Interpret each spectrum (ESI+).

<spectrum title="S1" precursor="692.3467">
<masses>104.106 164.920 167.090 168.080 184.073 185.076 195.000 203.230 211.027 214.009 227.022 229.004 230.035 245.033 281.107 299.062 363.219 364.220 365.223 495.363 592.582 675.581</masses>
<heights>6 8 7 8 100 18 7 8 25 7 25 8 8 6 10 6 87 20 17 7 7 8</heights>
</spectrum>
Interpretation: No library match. No formula scored well. Low-mass fragments fit 104.106 C5H14NO+. RT = 6.4 min

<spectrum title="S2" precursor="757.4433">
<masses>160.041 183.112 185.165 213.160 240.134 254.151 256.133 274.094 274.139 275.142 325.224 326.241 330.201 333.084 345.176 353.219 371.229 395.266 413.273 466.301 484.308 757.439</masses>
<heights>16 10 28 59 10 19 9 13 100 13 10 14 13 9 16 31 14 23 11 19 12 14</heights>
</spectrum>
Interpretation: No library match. No formula scored well. RT = 1.9 min

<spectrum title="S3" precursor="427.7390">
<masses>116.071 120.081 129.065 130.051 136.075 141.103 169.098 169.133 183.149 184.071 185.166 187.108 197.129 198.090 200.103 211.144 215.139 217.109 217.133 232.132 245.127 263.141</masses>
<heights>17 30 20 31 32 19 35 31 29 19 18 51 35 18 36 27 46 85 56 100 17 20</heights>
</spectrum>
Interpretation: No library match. No formula scored well. Low-mass fragments fit 169.133 C9H17N2O+, 129.065 C5H9N2O2+, 120.081 C8H10N+, 116.071 C5H10NO2+. Commonly read as 120.081 (phenylalanine immonium), though other structures fit. RT = 1.9 min

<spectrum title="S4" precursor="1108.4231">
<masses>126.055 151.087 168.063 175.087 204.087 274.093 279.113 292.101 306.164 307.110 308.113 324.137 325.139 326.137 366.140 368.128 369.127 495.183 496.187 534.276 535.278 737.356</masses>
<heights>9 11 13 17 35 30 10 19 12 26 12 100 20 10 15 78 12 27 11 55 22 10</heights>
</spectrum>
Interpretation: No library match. No formula scored well. Low-mass fragments fit 151.087 C8H11N2O+, 126.055 C6H8NO2+. RT = 1.6 min

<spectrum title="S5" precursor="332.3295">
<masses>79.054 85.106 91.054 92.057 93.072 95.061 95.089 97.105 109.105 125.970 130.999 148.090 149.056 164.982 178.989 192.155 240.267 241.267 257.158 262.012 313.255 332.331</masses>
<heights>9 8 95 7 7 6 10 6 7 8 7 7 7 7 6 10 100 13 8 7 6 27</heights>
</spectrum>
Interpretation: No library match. No formula scored well. Losses from the precursor: C3H9NO2 to 241.267. Low-mass fragments fit 95.061 C5H7N2+, 91.054 C7H7+, 79.054 C6H7+. Commonly read as 91.054 (benzyl or tropylium), though other structures fit. RT = 5.3 min

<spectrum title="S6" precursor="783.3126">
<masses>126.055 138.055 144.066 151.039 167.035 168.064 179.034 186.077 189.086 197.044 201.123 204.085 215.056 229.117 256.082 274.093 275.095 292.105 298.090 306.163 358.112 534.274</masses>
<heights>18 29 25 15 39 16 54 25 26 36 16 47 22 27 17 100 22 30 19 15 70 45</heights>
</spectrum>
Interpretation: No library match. No formula scored well. Low-mass fragments fit 144.066 C6H10NO3+, 138.055 C7H8NO2+, 126.055 C6H8NO2+. RT = 1.7 min

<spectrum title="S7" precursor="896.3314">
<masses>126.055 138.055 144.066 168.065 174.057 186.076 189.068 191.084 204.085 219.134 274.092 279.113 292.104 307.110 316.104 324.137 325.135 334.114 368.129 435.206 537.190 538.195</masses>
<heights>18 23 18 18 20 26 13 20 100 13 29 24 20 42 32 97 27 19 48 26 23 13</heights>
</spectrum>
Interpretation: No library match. No formula scored well. Low-mass fragments fit 168.065 C8H10NO3+, 138.055 C7H8NO2+, 126.055 C6H8NO2+. RT = 1.6 min

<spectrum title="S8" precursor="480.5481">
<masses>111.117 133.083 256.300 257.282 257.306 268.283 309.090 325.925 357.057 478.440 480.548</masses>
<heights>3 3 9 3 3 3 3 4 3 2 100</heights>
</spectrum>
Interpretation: Ion formula probably C33H70N+. A better scan would help confirm this. RT = 6.4 min

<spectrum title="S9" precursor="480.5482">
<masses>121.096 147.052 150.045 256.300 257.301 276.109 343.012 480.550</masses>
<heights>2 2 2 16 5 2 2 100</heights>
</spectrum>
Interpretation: Ion formula probably C33H70N+. A better scan would help confirm this. Confidence 0.85. RT = 7.5 min.
Ranked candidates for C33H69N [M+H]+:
  N-hexadecyl-N-methylhexadecan-1-amine, CCCCCCCCCCCCCCCCN(C)CCCCCCCCCCCCCCCC (27%)
  not listed (73%)

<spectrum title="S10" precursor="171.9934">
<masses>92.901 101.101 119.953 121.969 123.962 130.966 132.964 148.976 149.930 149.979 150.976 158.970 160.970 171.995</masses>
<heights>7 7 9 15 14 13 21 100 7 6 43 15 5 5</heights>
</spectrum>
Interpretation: Likely inorganic or metal-containing ion. Confidence 0.80. RT = 8.0 min

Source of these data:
Species: Mus musculus
Instrument: impact
Study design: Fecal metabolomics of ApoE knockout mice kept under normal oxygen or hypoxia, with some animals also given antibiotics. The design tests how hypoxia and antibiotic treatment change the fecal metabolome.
Material: feces
Genotype: ApoE knockout
Data set: ApoE-Knockout Mice Hypoxia Antibiotics
Keywords: Fecal, Mouse, Hypoxia
